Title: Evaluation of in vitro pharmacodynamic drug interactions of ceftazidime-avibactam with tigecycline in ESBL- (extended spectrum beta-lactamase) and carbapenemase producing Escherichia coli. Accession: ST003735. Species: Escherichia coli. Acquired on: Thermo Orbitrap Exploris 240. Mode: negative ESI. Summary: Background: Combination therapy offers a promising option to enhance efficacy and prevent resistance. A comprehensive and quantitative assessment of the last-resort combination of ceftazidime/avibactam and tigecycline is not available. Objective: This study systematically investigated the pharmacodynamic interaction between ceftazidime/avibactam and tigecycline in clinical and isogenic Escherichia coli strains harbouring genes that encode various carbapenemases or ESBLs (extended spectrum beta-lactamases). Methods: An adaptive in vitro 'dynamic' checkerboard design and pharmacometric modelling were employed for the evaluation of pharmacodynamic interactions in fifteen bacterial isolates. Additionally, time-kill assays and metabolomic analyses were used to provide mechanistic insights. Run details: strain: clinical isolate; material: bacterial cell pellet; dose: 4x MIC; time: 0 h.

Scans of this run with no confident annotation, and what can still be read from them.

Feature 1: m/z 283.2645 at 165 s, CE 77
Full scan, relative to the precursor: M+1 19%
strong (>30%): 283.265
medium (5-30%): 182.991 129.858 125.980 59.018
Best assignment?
Ion C18H35O2-, likely [M-H]- of C18H36O2; structure open.

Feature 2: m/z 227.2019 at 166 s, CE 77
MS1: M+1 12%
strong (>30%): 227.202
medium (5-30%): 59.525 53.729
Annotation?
The ion is C14H27O2-. A better scan would help confirm this.

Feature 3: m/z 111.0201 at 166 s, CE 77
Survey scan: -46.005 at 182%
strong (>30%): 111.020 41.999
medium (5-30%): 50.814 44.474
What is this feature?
The ion is C4H3N2O2-. A better scan would help confirm this. Confidence 0.98.
Annotated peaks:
111.020: C4H3N2O2- precursor
41.999: CNO-

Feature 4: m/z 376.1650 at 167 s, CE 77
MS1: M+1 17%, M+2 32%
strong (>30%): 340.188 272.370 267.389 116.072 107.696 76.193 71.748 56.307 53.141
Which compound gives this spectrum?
The ion is C16H27ClN3O5-. Another ion of the same compound would help confirm this. Some main peaks are unassigned, so the spectrum may be mixed.

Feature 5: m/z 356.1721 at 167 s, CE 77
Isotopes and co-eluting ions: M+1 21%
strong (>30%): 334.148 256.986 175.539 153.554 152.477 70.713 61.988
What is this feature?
Ion formula probably C17H26NO7-. A better scan would help confirm this. Some main peaks are unassigned, so the spectrum may be mixed.

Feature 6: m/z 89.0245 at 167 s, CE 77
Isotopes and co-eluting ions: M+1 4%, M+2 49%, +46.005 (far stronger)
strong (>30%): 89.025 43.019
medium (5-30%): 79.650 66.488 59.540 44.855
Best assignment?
The ion is C3H5O3-. A better scan would help confirm this.

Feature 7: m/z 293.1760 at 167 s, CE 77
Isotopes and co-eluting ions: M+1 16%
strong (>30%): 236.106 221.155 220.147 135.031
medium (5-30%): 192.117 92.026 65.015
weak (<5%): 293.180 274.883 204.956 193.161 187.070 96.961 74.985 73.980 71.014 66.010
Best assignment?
The ion is C17H25O4-. Likely class: Prenol lipids. Confidence 1.00.
Annotated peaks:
236.106: C13H16O4-•
221.155: C14H21O2-
220.147: C14H20O2-•
71.014: C3H3O2-

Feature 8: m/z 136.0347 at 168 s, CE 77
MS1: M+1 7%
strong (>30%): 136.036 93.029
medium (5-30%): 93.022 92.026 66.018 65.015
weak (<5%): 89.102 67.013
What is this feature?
The ion is C5H3N4O-. The selected precursor is its M+1 isotope peak.
